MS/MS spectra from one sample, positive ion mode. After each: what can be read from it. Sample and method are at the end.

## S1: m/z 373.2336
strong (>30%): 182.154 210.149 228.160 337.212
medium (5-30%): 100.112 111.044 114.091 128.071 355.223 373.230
Tentatively O=C(O)CCCCC(=O)NCCCCCCNC(=O)CCCCC(=O)O or a related isomer (C18H32N2O6, [M+H]+). Class: Carboxylic acids and derivatives. Retention time: 267 s.
Candidates for C18H32N2O6 [M+H]+, with the chance of each: O=C(O)CCCCC(=O)NCCCCCCNC(=O)CCCCC(=O)O: 0.25; not listed: 0.75
Annotated peaks: m/z 373.230 C18H33N2O6+ precursor; m/z 355.223 C18H31N2O5+ loss of H2O; m/z 337.212 C18H29N2O4+ loss of 2 H2O; m/z 228.160 C12H22NO3+; m/z 210.149 C12H20NO2+; m/z 182.154 C11H20NO+; m/z 128.071 C6H10NO2+; m/z 114.091 C6H12NO+; m/z 111.044 C6H7O2+; m/z 100.112 C6H14N+

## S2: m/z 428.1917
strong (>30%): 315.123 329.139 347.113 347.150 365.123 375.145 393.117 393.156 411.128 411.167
Likely formula C20H26O9 ([M+NH4]+, ion C20H30NO9+). Retention time: 269 s.
Annotated peaks: m/z 411.167 C20H27O9+ loss of NH3; m/z 375.145 C20H23O7+ loss of 2 H2O + NH3; m/z 365.123 C18H21O8+ loss of C2H9NO; m/z 347.150 C19H23O6+ loss of CH7NO3; m/z 347.113 C18H19O7+ loss of C2H11NO2; m/z 329.139 C19H21O5+ loss of CH9NO4; m/z 315.123 C18H19O5+

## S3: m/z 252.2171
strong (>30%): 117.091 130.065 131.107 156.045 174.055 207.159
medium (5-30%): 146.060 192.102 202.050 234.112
Best ion formula, uncertain: C12H30NO4+. This scan alone may not settle the call. Retention time: 274 s.

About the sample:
Source given for the study: environmental samples
Acquired on: Q Exactive
Preparation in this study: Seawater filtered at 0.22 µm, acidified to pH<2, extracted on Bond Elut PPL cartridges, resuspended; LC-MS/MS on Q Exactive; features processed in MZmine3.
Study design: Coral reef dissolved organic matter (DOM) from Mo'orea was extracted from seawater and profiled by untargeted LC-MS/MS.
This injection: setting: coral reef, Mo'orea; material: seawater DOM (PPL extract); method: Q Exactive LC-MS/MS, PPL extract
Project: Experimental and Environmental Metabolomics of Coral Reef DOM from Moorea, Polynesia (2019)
